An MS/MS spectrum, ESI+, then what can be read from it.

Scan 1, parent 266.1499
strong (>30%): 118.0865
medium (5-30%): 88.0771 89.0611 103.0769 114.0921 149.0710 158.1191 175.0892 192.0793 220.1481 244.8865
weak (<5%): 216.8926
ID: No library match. Formula candidates: C13H20N3O3+ 0.68. The first would be C13H19N3O3 as [M+H]+. Under C13H20N3O3+: fragments: 158.1191 C8H16NO2+, 149.0710 C8H9N2O+, 118.0865 C5H12NO2+, 114.0921 C6H12NO+, 103.0769 C5H11O2+, 88.0771 C4H10NO+. Eluted at 1.7 min.

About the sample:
Organism: Homo sapiens
Acquired on: Q Exactive
Study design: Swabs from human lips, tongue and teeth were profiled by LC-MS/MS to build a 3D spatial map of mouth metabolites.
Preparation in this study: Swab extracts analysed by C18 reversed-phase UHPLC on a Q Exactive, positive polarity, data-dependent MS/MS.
Material: mouth swab
Method: C18 RP-UHPLC, Q Exactive, positive mode
Title: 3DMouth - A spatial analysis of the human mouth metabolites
Keywords: Human, Swab, Mouth, Teeth
Repository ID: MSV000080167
